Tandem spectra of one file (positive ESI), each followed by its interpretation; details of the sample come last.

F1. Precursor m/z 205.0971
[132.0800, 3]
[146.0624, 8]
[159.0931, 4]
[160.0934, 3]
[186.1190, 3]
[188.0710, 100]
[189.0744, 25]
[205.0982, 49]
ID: C11H13N2O2+; most likely C11H12N2O2 as [M+H]+. No structure assigned. A better scan would help confirm this. RT = 50 s.
Possible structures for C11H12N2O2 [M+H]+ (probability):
- Tryptophan, NC(Cc1c[nH]c2ccccc12)C(=O)O: 37%
- 2-(1H-indol-3-ylmethylamino)acetic acid, O=C(O)CNCc1c[nH]c2ccccc12: 18%
- something else: 45%
Assigned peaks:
- 159.0931 C10H11N2+
- 188.0710 C11H10NO2+
- 205.0982 C11H13N2O2+ precursor

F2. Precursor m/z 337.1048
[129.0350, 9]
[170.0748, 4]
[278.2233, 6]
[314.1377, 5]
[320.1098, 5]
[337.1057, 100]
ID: Best ion formula, uncertain: C18H18NaO5+. This ion alone may not settle the call. RT = 51 s

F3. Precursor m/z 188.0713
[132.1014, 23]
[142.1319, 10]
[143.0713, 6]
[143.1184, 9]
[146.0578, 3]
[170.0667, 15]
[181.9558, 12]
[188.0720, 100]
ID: The ion is C11H10NO2+. A better scan would help confirm this. RT = 51 s

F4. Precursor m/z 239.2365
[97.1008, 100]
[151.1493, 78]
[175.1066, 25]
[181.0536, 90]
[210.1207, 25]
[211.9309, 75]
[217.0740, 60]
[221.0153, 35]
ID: Tentatively the lipid FOH 16:2 (C16H30O, [M+H]+). RT = 54 s

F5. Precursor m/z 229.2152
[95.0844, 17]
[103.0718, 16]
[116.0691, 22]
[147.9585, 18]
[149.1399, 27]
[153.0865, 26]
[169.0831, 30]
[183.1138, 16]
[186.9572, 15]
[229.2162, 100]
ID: Best ion formula, uncertain: C14H29O2+. A better scan would help confirm this. RT = 58 s

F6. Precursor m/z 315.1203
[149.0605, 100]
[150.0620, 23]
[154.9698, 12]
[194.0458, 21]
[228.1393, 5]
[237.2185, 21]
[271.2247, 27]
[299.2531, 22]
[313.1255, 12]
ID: Best ion formula, uncertain: C18H19O5+. A better scan would help confirm this. RT = 62 s

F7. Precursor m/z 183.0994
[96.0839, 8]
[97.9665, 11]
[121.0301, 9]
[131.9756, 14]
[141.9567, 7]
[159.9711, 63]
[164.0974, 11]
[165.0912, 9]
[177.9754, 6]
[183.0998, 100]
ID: Reads as inorganic or metal-containing ion. RT = 65 s

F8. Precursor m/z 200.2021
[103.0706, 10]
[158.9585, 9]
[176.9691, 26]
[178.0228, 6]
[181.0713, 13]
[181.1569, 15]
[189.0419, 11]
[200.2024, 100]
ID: Best ion formula, uncertain: C12H26NO+. A better scan would help confirm this. RT = 68 s

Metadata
Organism: Homo sapiens
Instrument: maXis
Preparation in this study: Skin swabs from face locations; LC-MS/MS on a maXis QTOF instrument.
Material: facial skin swab
Treatment: Colgate facial cleanser
Time: day 14, 24 hours after use
Data set: Colgate facial cleanser longitudinal study Skin samples
Repository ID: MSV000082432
